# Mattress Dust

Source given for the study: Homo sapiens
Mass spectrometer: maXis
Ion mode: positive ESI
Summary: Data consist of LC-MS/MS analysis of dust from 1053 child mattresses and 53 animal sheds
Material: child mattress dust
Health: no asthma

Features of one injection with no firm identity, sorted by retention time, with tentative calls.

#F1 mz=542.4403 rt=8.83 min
**low abundance (below 10%)** 187.1321 [C10H19O3+], 309.2781 [C20H37O2+]
**less abundant (10-30%)** 216.1315, 284.2661, 542.4391 [C31H60NO6+ (precursor)]
**abundant (above 30% of base peak)** 215.1271 [C11H19O4+], 283.2623 [C18H35O2+]
Tentative composition C31H60NO6+. (p = 0.67).
Structure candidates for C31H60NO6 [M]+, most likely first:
15% CCCCCCCCCCCCCCCC(=O)OCC[N+](C)(C)CCOC(=O)CCCCCCCC(=O)O (in silico)
85% something else

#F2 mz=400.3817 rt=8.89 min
**low abundance (below 10%)** 95.0865, 109.1009, 311.8746, 313.3001
**less abundant (10-30%)** 400.3795 [C24H50NO3+ (precursor)]
**abundant (above 30% of base peak)** 311.2972 [C20H39O2+ loss of C4H11NO], 312.2985
Tentatively 2-hydroxyethyl-dimethyl-(2-octadecanoyloxyethyl)azanium, CCCCCCCCCCCCCCCCCC(=O)OCC[N+](C)(C)CCO or a related isomer (C24H50NO3, [M]+). (p = 0.58).
Structure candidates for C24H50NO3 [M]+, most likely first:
58% 2-hydroxyethyl-dimethyl-(2-octadecanoyloxyethyl)azanium, CCCCCCCCCCCCCCCCCC(=O)OCC[N+](C)(C)CCO
42% something else

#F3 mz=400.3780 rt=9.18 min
**low abundance (below 10%)** 309.2746, 313.2996
**less abundant (10-30%)** 312.2968, 400.3790 [C24H50NO3+ (precursor)]
**abundant (above 30% of base peak)** 311.2934 [C20H39O2+ loss of C4H11NO]
Tentatively 2-hydroxyethyl-dimethyl-(2-octadecanoyloxyethyl)azanium, CCCCCCCCCCCCCCCCCC(=O)OCC[N+](C)(C)CCO or a related isomer (C24H50NO3, [M]+). (p = 0.59).
Structure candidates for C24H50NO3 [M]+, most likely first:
59% 2-hydroxyethyl-dimethyl-(2-octadecanoyloxyethyl)azanium, CCCCCCCCCCCCCCCCCC(=O)OCC[N+](C)(C)CCO
41% something else

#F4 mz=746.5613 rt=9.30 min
**low abundance (below 10%)** 127.1494 [C9H19+], 134.0910, 161.1134, 175.0975 [C8H15O4+], 184.2175, 384.1855, 386.1796
**less abundant (10-30%)** 117.0905 [C6H13O2+], 131.0698 [C6H11O3+], 183.2099 [C13H27+], 221.1381 [C10H21O5+], 227.2367 [C15H31O+], 265.1640 [C12H25O6+], 271.2628 [C17H35O2+], 309.1901 [C14H29O7+], 315.2894 [C19H39O3+], 383.1829, 385.1757, 547.3297 [C24H51O13+], 729.5311 [C37H77O13+ loss of NH3], 730.5408
**abundant (above 30% of base peak)** 133.0861 [C6H13O3+], 177.1115 [C8H17O4+], 746.5624 [C37H80NO13+ (precursor)]
Tentative composition C37H80NO13+. (p = 0.53).
Structure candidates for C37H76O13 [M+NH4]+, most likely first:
28% CCCCCCCCCCCCCOCCOCCOCCOCCOCCOCCOCCOCCOCCOCCOCCOCCO
4% CC(C)CCCCCCCCCCOCCOCCOCCOCCOCCOCCOCCOCCOCCOCCOCCOCCO
3% CCCCCCC(CCCCC)COCCOCCOCCOCCOCCOCCOCCOCCOCCOCCOCCOCCO
65% something else

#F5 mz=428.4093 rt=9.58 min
**low abundance (below 10%)** 311.2918, 341.3315
**less abundant (10-30%)** 340.3278, 428.4080 [C26H54NO3+ (precursor)]
**abundant (above 30% of base peak)** 339.3251 [C22H43O2+ loss of C4H11NO]
Ion C26H54NO3+, likely [M]+ of C26H54NO3; structure open. (p = 0.81).
Structure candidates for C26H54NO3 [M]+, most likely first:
17% CCCCCCCCCCCCCCCCCCCC(=O)OCC[N+](C)(C)CCO (in silico)
83% something else

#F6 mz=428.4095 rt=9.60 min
**low abundance (below 10%)** 142.9383, 341.3303
**less abundant (10-30%)** 340.3287, 428.4081 [C26H54NO3+ (precursor)]
**abundant (above 30% of base peak)** 339.3256 [C22H43O2+ loss of C4H11NO]
Ion C26H54NO3+, likely [M]+ of C26H54NO3; structure open. (p = 0.81).
Structure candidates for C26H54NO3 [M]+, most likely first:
17% CCCCCCCCCCCCCCCCCCCC(=O)OCC[N+](C)(C)CCO (in silico)
83% something else

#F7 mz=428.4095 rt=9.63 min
**low abundance (below 10%)** 142.9378, 341.3326, 347.2541
**less abundant (10-30%)** 340.3278, 428.4084 [C26H54NO3+ (precursor)]
**abundant (above 30% of base peak)** 339.3249 [C22H43O2+ loss of C4H11NO]
Ion C26H54NO3+, likely [M]+ of C26H54NO3; structure open. (p = 0.80).
Structure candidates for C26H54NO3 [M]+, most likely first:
17% CCCCCCCCCCCCCCCCCCCC(=O)OCC[N+](C)(C)CCO (in silico)
83% something else

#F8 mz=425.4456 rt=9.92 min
**low abundance (below 10%)** 324.3279, 339.3236, 382.3956
**less abundant (10-30%)** 381.3898, 425.4456 [C27H57N2O+ (precursor)]
**abundant (above 30% of base peak)** 380.3885 [C25H50NO+ loss of C2H7N]
Tentatively N-[3-(dimethylamino)propyl]docosanamide, CCCCCCCCCCCCCCCCCCCCCC(=O)NCCCN(C)C or a related isomer (C27H56N2O, [M+H]+). Class: Fatty Acyls. (p = 0.62).
Structure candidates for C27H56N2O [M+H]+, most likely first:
62% N-[3-(dimethylamino)propyl]docosanamide, CCCCCCCCCCCCCCCCCCCCCC(=O)NCCCN(C)C
38% something else

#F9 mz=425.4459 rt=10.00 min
**low abundance (below 10%)** 382.3946
**less abundant (10-30%)** 381.3916, 425.4446 [C27H57N2O+ (precursor)]
**abundant (above 30% of base peak)** 380.3878 [C25H50NO+ loss of C2H7N]
Tentatively N-[3-(dimethylamino)propyl]docosanamide, CCCCCCCCCCCCCCCCCCCCCC(=O)NCCCN(C)C or a related isomer (C27H56N2O, [M+H]+). Class: Fatty Acyls. (p = 0.62).
Structure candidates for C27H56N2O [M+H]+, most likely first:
62% N-[3-(dimethylamino)propyl]docosanamide, CCCCCCCCCCCCCCCCCCCCCC(=O)NCCCN(C)C
38% something else

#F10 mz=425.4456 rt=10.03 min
**low abundance (below 10%)** 339.3238, 382.3960
**less abundant (10-30%)** 425.4449 [C27H57N2O+ (precursor)]
**abundant (above 30% of base peak)** 380.3878 [C25H50NO+ loss of C2H7N], 381.3904
Tentatively N-[3-(dimethylamino)propyl]docosanamide, CCCCCCCCCCCCCCCCCCCCCC(=O)NCCCN(C)C or a related isomer (C27H56N2O, [M+H]+). Class: Fatty Acyls. (p = 0.62).
Structure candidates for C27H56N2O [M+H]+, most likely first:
62% N-[3-(dimethylamino)propyl]docosanamide, CCCCCCCCCCCCCCCCCCCCCC(=O)NCCCN(C)C
38% something else

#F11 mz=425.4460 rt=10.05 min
**low abundance (below 10%)** 339.3244, 382.3965
**less abundant (10-30%)** 381.3892, 425.4449 [C27H57N2O+ (precursor)]
**abundant (above 30% of base peak)** 380.3876 [C25H50NO+ loss of C2H7N]
Tentatively N-[3-(dimethylamino)propyl]docosanamide, CCCCCCCCCCCCCCCCCCCCCC(=O)NCCCN(C)C or a related isomer (C27H56N2O, [M+H]+). Class: Fatty Acyls. (p = 0.62).
Structure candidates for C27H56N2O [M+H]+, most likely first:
62% N-[3-(dimethylamino)propyl]docosanamide, CCCCCCCCCCCCCCCCCCCCCC(=O)NCCCN(C)C
38% something else

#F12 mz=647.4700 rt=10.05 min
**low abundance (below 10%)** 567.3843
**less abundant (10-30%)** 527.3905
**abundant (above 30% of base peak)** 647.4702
Ion C33H68NaO10+, likely [M+Na]+ of C33H68O10; structure open. This scan alone may not settle the call. (p = 0.72).
Structure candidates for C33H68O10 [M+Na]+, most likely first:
28% CCCCCCCCCCCCCCCOCCOCCOCCOCCOCCOCCOCCOCCOCCO
8% CCCCCCCCCCCCCOCCOCCOCCOCCOCCOCCOCCOCCOCCOCC
4% CCCCCCCCCCCCOCC(C)OCC(C)OCC(C)OCCOCCOCCOCCOCCOCCO
60% something else

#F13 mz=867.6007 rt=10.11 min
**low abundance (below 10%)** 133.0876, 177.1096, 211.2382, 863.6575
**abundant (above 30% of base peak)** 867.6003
Tentative composition C43H88NaO15+. This scan alone may not settle the call.

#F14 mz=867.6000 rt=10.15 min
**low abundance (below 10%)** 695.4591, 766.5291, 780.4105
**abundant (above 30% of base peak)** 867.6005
Tentative composition C43H88NaO15+. This scan alone may not settle the call.

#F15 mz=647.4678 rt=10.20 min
**low abundance (below 10%)** 133.0853 [C6H13O3+], 527.3856 [C28H56NaO7+]
**abundant (above 30% of base peak)** 647.4692 [C33H68NaO10+ (precursor)]
Ion C33H68NaO10+, likely [M+Na]+ of C33H68O10; structure open. This scan alone may not settle the call. (p = 0.72).
Structure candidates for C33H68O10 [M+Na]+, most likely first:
28% CCCCCCCCCCCCCCCOCCOCCOCCOCCOCCOCCOCCOCCOCCO
8% CCCCCCCCCCCCCOCCOCCOCCOCCOCCOCCOCCOCCOCCOCC
4% CCCCCCCCCCCCOCC(C)OCC(C)OCC(C)OCCOCCOCCOCCOCCOCCO
60% something else

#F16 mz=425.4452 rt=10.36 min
**low abundance (below 10%)** 382.3927
**less abundant (10-30%)** 425.4457 [C27H57N2O+ (precursor)]
**abundant (above 30% of base peak)** 380.3877 [C25H50NO+ loss of C2H7N], 381.3900
Tentatively N-[3-(dimethylamino)propyl]docosanamide, CCCCCCCCCCCCCCCCCCCCCC(=O)NCCCN(C)C or a related isomer (C27H56N2O, [M+H]+). Class: Fatty Acyls. (p = 0.62).
Structure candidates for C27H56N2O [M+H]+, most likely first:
62% N-[3-(dimethylamino)propyl]docosanamide, CCCCCCCCCCCCCCCCCCCCCC(=O)NCCCN(C)C
38% something else
